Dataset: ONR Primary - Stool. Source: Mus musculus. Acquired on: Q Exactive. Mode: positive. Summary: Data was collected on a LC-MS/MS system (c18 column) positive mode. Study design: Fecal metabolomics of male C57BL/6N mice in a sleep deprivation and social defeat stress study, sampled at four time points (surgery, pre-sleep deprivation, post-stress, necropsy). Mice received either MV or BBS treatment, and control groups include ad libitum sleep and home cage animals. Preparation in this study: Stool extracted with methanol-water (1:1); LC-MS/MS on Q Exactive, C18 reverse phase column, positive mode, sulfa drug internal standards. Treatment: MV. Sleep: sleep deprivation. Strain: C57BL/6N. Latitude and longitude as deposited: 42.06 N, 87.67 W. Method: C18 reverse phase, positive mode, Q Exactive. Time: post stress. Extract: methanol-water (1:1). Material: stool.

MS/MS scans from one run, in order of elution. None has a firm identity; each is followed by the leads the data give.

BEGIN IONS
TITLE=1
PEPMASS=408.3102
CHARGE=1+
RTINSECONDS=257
373.2739 21 C24H37O3+
356.2665 7
355.2631 100 C24H35O2+
337.2525 7 C24H33O+
313.2163 5 C21H29O2+
241.1955 5
227.1800 6
213.1637 9 C16H21+
209.1333 3
199.1481 7 C15H19+
173.1328 9 C13H17+
161.1320 7 C12H17+
159.1166 9 C12H15+
147.1171 6 C11H15+
145.1011 6 C11H13+
133.1010 8 C10H13+
121.1012 7 C9H13+
119.0856 8 C9H11+
109.1011 6 C8H13+
107.0857 9 C8H11+
105.0702 9 C8H9+
96.0444 12
95.0855 8 C7H11+
93.0698 6 C7H9+
84.0810 3
81.0699 15 C6H9+
69.0702 3
END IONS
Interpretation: Tentatively 7alpha-hydroxy-3-oxo-5beta-cholan-24-oate, CC(CCC(=O)O)C1CCC2C3C(O)CC4CC(=O)CCC4(C)C3CCC12C or a related isomer (C24H38O4, [M+NH4]+). Likely class: Steroids and steroid derivatives.
Ranked candidates for C24H38O4 [M+NH4]+: Apocholic acid, CC(CCC(=O)O)C1CCC2=C3CCC4CC(O)CCC4(C)C3CC(O)C21C (30%); 7alpha-hydroxy-3-oxo-5beta-cholan-24-oate, CC(CCC(=O)O)C1CCC2C3C(O)CC4CC(=O)CCC4(C)C3CCC12C (12%); something else (58%)

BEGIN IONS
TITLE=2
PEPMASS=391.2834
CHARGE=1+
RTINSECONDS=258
373.2737 10 C24H37O3+
356.2673 9
355.2631 100 C24H35O2+
337.2530 29 C24H33O+
319.2413 12 C24H31+
309.2566 33 C23H33+
245.1537 9 C16H21O2+
213.1635 15 C16H21+
199.1479 12 C15H19+
193.1234 13
173.1330 12 C13H17+
171.1172 9 C13H15+
161.1324 17 C12H17+
159.1173 17 C12H15+
157.1015 9 C12H13+
147.1170 22 C11H15+
145.1010 20 C11H13+
135.1165 21 C10H15+
133.1011 18 C10H13+
121.1012 17 C9H13+
119.0855 19 C9H11+
109.1014 14 C8H13+
107.0854 25 C8H11+
105.0699 16 C8H9+
95.0854 20 C7H11+
93.0698 15 C7H9+
81.0700 26 C6H9+
67.0545 12 C5H7+
END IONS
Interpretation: C24H39O4+; most likely C24H38O4 as [M+H]+. No structure assigned. Likely class: Steroids and steroid derivatives.
Ranked candidates for C24H38O4 [M+H]+: Apocholic acid, CC(CCC(=O)O)C1CCC2=C3CCC4CC(O)CCC4(C)C3CC(O)C21C (30%); CC(CCC(=O)O)C1CCC2C3CCC4CCCCC4(C)C3C(=O)C(O)C12C (8%); 3beta-Hydroxy-11-oxo-5beta-cholan-24-oic Acid, CC(CCC(=O)O)C1CCC2C3CCC4CC(O)CCC4(C)C3C(=O)CC12C (6%); 3a,7k-chenodeoxy-cholic-acid, CC(CCC(=O)O)C1CCC2C3C(=O)CC4CC(O)CCC4(C)C3CCC12C (4%); something else (52%)

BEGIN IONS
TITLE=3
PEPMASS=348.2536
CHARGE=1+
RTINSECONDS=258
348.2533 100 C21H34NO3+ precursor
331.1908 2
330.2086 1
313.1810 2
304.2282 1 C19H30NO2+
303.1946 2 C19H27O3+
286.2181 4
191.1060 1 C12H15O2+
177.1146 1
161.0956 2 C11H13O+
159.1172 1 C12H15+
149.0973 1
145.1017 1 C11H13+
135.1171 1 C10H15+
121.1014 1 C9H13+
119.0850 1 C9H11+
109.1011 2 C8H13+
107.0856 2 C8H11+
105.0698 1 C8H9+
95.0855 2 C7H11+
93.0698 1 C7H9+
84.0810 1 C5H10N+
81.0698 2 C6H9+
72.9117 1
69.0702 2 C5H9+
67.0546 2 C5H7+
55.0546 1 C4H7+
END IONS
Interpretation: Ion formula probably C21H34NO3+.

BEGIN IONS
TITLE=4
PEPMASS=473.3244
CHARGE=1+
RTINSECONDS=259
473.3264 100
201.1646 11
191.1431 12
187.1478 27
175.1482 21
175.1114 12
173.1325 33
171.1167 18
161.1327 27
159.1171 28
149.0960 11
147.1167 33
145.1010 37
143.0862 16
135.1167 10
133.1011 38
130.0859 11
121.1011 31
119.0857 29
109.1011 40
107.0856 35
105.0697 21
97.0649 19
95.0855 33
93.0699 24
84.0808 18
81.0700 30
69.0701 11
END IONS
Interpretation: Fragments with one fitting formula: 173.1325 C13H17+, 171.1167 C13H15+, 161.1327 C12H17+, 159.1171 C12H15+, 149.0960 C10H13O+, 147.1167 C11H15+, 145.1010 C11H13+, 143.0862 C11H11+, 135.1167 C10H15+, 133.1011 C10H13+, 121.1011 C9H13+, 119.0857 C9H11+, 109.1011 C8H13+, 107.0856 C8H11+, 105.0697 C8H9+, 97.0649 C6H9O+, 95.0855 C7H11+, 93.0699 C7H9+, 84.0808 C5H10N+, 81.0700 C6H9+, 69.0701 C5H9+. Often a marker: 84.0808 (lysine or pipecolate immonium); isomers are possible.

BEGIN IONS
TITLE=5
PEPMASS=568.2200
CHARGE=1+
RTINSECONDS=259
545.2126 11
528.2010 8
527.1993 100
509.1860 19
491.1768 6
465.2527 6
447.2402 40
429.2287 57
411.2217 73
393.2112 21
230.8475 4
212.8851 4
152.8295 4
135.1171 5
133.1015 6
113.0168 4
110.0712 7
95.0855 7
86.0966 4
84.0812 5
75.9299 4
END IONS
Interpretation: Fragments with one fitting formula: 133.1015 C10H13+, 110.0712 C5H8N3+, 95.0855 C7H11+, 84.0812 C5H10N+.

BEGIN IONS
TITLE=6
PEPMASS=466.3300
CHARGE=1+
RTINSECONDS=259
466.3298 91 C30H44NO3+ precursor
449.3015 23
447.3091 7
305.2118 18 C19H29O3+
289.2156 23 C19H29O2+
288.2013 17
287.1999 38 C19H27O2+
271.2059 19 C19H27O+
269.1894 23 C19H25O+
253.1954 9 C19H25+
187.1478 7 C14H19+
159.1170 16 C12H15+
156.0769 75
147.1168 8 C11H15+
145.1012 15 C11H13+
135.1169 7 C10H15+
133.1009 9 C10H13+
121.1013 14 C9H13+
121.0646 27 C8H9O+
119.0857 15 C9H11+
110.0713 100
109.1013 14 C8H13+
107.0855 19 C8H11+
105.0701 8 C8H9+
95.0855 16 C7H11+
93.0698 15 C7H9+
84.0809 38 C5H10N+
81.0701 23 C6H9+
END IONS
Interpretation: Ion formula probably C30H44NO3+. This ion alone may not settle the call.

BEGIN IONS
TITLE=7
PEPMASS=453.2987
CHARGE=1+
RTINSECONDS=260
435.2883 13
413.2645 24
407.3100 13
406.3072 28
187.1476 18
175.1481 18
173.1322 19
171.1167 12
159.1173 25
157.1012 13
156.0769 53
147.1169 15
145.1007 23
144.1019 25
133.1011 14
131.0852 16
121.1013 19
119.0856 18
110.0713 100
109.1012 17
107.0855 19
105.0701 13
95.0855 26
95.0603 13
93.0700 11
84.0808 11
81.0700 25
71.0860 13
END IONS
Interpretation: Losses from the precursor: H2O to 435.2883. Fragments with one fitting formula: 173.1322 C13H17+, 171.1167 C13H15+, 159.1173 C12H15+, 157.1012 C12H13+, 147.1169 C11H15+, 145.1007 C11H13+, 144.1019 C7H14NO2+, 133.1011 C10H13+, 131.0852 C10H11+, 121.1013 C9H13+, 119.0856 C9H11+, 110.0713 C5H8N3+, 109.1012 C8H13+, 107.0855 C8H11+, 105.0701 C8H9+, 95.0855 C7H11+, 95.0603 C5H7N2+, 93.0700 C7H9+, 84.0808 C5H10N+, 81.0700 C6H9+, 71.0860 C5H11+. Often a marker: 110.0713 (histidine immonium); isomers are possible.

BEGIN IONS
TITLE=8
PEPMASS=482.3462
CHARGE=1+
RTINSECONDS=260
429.2990 100 C27H41O4+
411.2888 28 C27H39O3+
393.2819 8
356.2640 7
303.1954 6
225.1636 7 C17H21+
199.1477 8 C15H19+
189.1280 6 C13H17O+
173.1327 7 C13H17+
170.0820 8 C8H12NO3+
161.1324 7 C12H17+
159.1172 20 C12H15+
157.1020 7 C12H13+
147.1172 9 C11H15+
145.1014 22 C11H13+
133.1007 7 C10H13+
126.0220 12
123.0800 7 C8H11O+
121.1010 9 C9H13+
110.0711 9
109.1010 10 C8H13+
107.0859 6 C8H11+
104.1071 7
95.0854 22 C7H11+
93.0697 9 C7H9+
84.0807 12
81.0698 10 C6H9+
67.0544 7 C5H7+
END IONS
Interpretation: C27H48NO6+; most likely C27H44O6 as [M+NH4]+. No structure assigned. Likely class: Steroids and steroid derivatives.

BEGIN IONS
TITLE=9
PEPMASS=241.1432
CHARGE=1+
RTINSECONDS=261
213.1640 23
199.1474 75
185.1323 80
183.1150 24
173.1325 26
171.1167 73
163.1117 32 C11H15O+
159.1170 100 C12H15+
157.1015 45 C12H13+
153.1273 31 C10H17O+
147.1159 25 C11H15+
145.1012 98 C11H13+
143.0853 31 C11H11+
133.1012 31 C10H13+
131.0853 38 C10H11+
129.0700 28 C10H9+
121.1014 37 C9H13+
119.0855 25 C9H11+
117.0700 34 C9H9+
111.0805 20 C7H11O+
111.0443 28 C6H7O2+
105.0694 22 C8H9+
95.0857 35 C7H11+
93.0698 32 C7H9+
91.0543 21 C7H7+
81.0700 45 C6H9+
79.0544 25 C6H7+
67.0546 33 C5H7+
END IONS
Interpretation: Ion formula probably C13H21O4+. This scan alone may not settle the call.
Ranked candidates for C13H20O4 [M+H]+: CC12CCC(O)C(CCC(=O)O)C1CCC2=O (16%); C=CC1OC1(C)C1C(OC)C(O)CCC12CO2 (4%); C=C1C(OCOC)CC2=CC(O)C(O)CC12C (3%); something else (77%)

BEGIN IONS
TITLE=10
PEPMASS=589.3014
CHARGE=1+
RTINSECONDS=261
589.3010 22 C33H41N4O6+ precursor
466.2318 11 C26H32N3O5+
465.2248 59
464.2174 100 C26H30N3O5+
421.2351 14 C22H33N2O6+
406.2118 26 C24H28N3O3+
405.2035 10 C21H29N2O6+
392.1972 15 C23H26N3O3+
348.2071 39 C22H26N3O+
347.1940 5
346.1912 47 C22H24N3O+
333.1827 22 C21H23N3O+•
301.1541 7 C17H21N2O3+
299.1394 14 C17H19N2O3+
END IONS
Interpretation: C33H41N4O6+; most likely C33H40N4O6 as [M+H]+. No structure assigned. Likely class: Tetrapyrroles and derivatives.
Ranked candidates for C33H40N4O6 [M+H]+: CC=C1C(=CC2=NC(=Cc3[nH]c(CC4NC(=O)C(CC)=C4C)c(C)c3CCC(=O)O)C(CCC(=O)O)=C2C)NC(=O)C1C (in silico) (10%); something else (90%)

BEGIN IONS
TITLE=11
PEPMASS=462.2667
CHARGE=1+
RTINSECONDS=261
462.2649 62 C26H40NO4S+ precursor
337.2522 82 C24H33O+
319.2414 40 C24H31+
271.2058 13 C19H27O+
227.1785 19 C17H23+
227.1434 31 C16H19O+
213.1642 18 C16H21+
211.1477 11 C16H19+
209.1323 43 C16H17+
208.0636 27 C7H14NO4S+
199.1481 21 C15H19+
185.1326 13 C14H17+
171.1164 12 C13H15+
159.1166 25 C12H15+
157.1011 14 C12H13+
147.1168 14 C11H15+
145.1009 20 C11H13+
136.0619 14
133.1010 20 C10H13+
126.0218 100 C2H8NO3S+
121.1011 12 C9H13+
119.0854 14 C9H11+
109.1011 11 C8H13+
107.0856 17 C8H11+
105.0699 12 C8H9+
95.0854 16 C7H11+
93.0699 14 C7H9+
81.0700 16 C6H9+
END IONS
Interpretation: Ion formula probably C26H40NO4S+.

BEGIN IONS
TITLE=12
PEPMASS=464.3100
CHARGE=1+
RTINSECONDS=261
464.3140 100 C25H42N3O5+ precursor
418.3070 24 C24H40N3O3+
338.2576 7 C22H32N3+
305.2120 8 C19H29O3+
289.2173 8 C19H29O2+
287.2010 13 C19H27O2+
271.2049 11 C19H27O+
269.1902 12 C19H25O+
253.1950 6 C19H25+
251.1801 5 C19H23+
208.0652 6
201.1644 6 C15H21+
159.1171 7 C12H15+
156.0766 32 C6H10N3O2+
152.0573 9 C7H8N2O2+•
147.1173 8 C11H15+
136.0617 16
133.1015 6 C10H13+
126.0219 20
110.0712 70 C5H8N3+
109.1014 6 C8H13+
107.0857 8 C8H11+
105.0700 6 C8H9+
95.0853 10 C7H11+
95.0604 11 C5H7N2+
93.0701 9 C7H9+
81.0700 11 C6H9+
67.0547 5 C5H7+
END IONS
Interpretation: Ion formula probably C25H42N3O5+. Likely class: Carboxylic acids and derivatives. This scan alone may not settle the call.

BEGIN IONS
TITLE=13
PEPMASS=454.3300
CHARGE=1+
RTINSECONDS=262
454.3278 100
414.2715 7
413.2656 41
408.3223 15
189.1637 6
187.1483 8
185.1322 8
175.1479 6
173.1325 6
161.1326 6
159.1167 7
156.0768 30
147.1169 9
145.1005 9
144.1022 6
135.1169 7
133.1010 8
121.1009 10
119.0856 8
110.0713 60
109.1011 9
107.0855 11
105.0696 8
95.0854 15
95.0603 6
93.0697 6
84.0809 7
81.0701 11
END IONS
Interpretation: Fragments with one fitting formula: 173.1325 C13H17+, 161.1326 C12H17+, 159.1167 C12H15+, 156.0768 C6H10N3O2+, 147.1169 C11H15+, 145.1005 C11H13+, 144.1022 C7H14NO2+, 135.1169 C10H15+, 133.1010 C10H13+, 121.1009 C9H13+, 119.0856 C9H11+, 110.0713 C5H8N3+, 109.1011 C8H13+, 107.0855 C8H11+, 105.0696 C8H9+, 95.0854 C7H11+, 95.0603 C5H7N2+, 93.0697 C7H9+, 84.0809 C5H10N+, 81.0701 C6H9+. Often a marker: 110.0713 (histidine immonium); isomers are possible.

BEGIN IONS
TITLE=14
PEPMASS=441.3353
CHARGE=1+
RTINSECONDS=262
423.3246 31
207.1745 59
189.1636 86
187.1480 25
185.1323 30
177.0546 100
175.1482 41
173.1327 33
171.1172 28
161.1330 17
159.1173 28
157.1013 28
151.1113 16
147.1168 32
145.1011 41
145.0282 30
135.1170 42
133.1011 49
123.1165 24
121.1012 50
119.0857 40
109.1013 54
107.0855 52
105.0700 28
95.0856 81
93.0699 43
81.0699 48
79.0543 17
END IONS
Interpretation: Losses from the precursor: H2O to 423.3246. Fragments with one fitting formula: 173.1327 C13H17+, 171.1172 C13H15+, 161.1330 C12H17+, 159.1173 C12H15+, 157.1013 C12H13+, 147.1168 C11H15+, 145.1011 C11H13+, 135.1170 C10H15+, 133.1011 C10H13+, 123.1165 C9H15+, 121.1012 C9H13+, 119.0857 C9H11+, 109.1013 C8H13+, 107.0855 C8H11+, 105.0700 C8H9+, 95.0856 C7H11+, 93.0699 C7H9+, 81.0699 C6H9+, 79.0543 C6H7+.

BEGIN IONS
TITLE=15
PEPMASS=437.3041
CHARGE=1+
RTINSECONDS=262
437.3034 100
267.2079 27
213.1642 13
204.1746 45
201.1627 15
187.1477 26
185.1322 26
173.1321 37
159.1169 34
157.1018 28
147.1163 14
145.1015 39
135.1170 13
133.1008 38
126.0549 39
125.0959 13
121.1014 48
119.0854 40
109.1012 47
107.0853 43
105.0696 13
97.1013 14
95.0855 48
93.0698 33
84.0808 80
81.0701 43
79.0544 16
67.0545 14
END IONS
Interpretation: Candidate ion formulas, none certain: C21H45N2O5S+, score 0.10. Fragments with one fitting formula: 173.1321 C13H17+, 159.1169 C12H15+, 157.1018 C12H13+, 147.1163 C11H15+, 145.1015 C11H13+, 135.1170 C10H15+, 133.1008 C10H13+, 126.0549 C6H8NO2+, 121.1014 C9H13+, 119.0854 C9H11+, 109.1012 C8H13+, 107.0853 C8H11+, 105.0696 C8H9+, 97.1013 C7H13+, 95.0855 C7H11+, 93.0698 C7H9+, 84.0808 C5H10N+, 81.0701 C6H9+, 79.0544 C6H7+, 67.0545 C5H7+. Often a marker: 84.0808 (lysine or pipecolate immonium); isomers are possible.

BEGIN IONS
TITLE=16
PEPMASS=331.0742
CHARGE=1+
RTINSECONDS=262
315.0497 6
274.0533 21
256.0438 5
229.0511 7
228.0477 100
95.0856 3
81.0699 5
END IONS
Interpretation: Candidate ion formulas, none certain: C16H15N2O4S+, score 0.81. If right, neutral C16H14N2O4S, [M+H]+. Assuming C16H15N2O4S+: fragment formulas: 274.0533 C14H12NO3S+, 256.0438 C14H10NO2S+, 228.0477 C13H10NOS+, 81.0699 C6H9+.

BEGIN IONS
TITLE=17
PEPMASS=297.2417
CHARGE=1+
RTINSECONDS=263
279.2315 100 C18H31O2+
261.2212 31 C18H29O+
243.2097 14 C18H27+
173.1321 12
161.1329 13 C12H17+
147.1167 16 C11H15+
145.1010 20 C11H13+
137.1328 13 C10H17+
135.1171 28 C10H15+
133.1013 14 C10H13+
131.0854 15 C10H11+
123.1166 27 C9H15+
121.1009 30 C9H13+
119.0857 12 C9H11+
109.1012 60 C8H13+
107.0855 28 C8H11+
97.1012 22 C7H13+
97.0648 14 C6H9O+
95.0855 81 C7H11+
93.0699 27 C7H9+
91.0543 12 C7H7+
83.0855 24 C6H11+
81.0700 77 C6H9+
79.0544 14 C6H7+
71.0857 13 C5H11+
69.0703 35 C5H9+
67.0546 39 C5H7+
55.0546 13 C4H7+
END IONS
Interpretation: Tentatively the lipid FA 18:1;O2 (C18H34O4, [M+H-H2O]+).

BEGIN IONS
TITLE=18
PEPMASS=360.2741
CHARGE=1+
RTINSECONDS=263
341.2853 4
187.1327 23 C10H19O3+
173.1179 19 C9H17O3+
160.1334 11 C8H18NO2+
155.1065 10 C9H15O2+
142.1226 8 C8H16NO+
133.1006 3
125.0961 4 C8H13O+
109.1011 11 C8H13+
107.0855 7 C8H11+
99.0805 7 C6H11O+
95.0854 7 C7H11+
93.0700 8 C7H9+
81.0702 4 C6H9+
79.0545 3
69.0701 4
67.0546 7 C5H7+
60.0448 100 C2H6NO+
END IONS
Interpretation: C19H38NO5+; most likely C19H37NO5 as [M+H]+. No structure assigned.

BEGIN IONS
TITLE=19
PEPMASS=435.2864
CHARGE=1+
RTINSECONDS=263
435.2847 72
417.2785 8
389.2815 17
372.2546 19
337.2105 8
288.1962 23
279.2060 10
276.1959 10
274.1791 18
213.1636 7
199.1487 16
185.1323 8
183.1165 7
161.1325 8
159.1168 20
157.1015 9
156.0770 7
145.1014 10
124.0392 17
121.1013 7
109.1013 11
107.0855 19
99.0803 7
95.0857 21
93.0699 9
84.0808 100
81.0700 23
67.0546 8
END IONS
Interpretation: Candidate ion formulas, none certain: C24H39N2O5+, score 0.67. If right, neutral C24H38N2O5, [M+H]+. Assuming C24H39N2O5+: fragment formulas: 389.2815 C23H37N2O3+, 372.2546 C23H34NO3+, 337.2105 C18H29N2O4+, 288.1962 C18H26NO2+, 279.2060 C16H27N2O2+, 276.1959 C17H26NO2+, 274.1791 C17H24NO2+, 213.1636 C16H21+, 199.1487 C15H19+, 185.1323 C14H17+, 183.1165 C14H15+, 161.1325 C12H17+, 159.1168 C12H15+, 157.1015 C12H13+, 145.1014 C11H13+, 124.0392 C6H6NO2+, 121.1013 C9H13+, 109.1013 C8H13+, 107.0855 C8H11+, 99.0803 C6H11O+, 95.0857 C7H11+, 93.0699 C7H9+, 84.0808 C5H10N+, 81.0700 C6H9+, 67.0546 C5H7+. Losses from the precursor: CH2O2 to 389.2815.
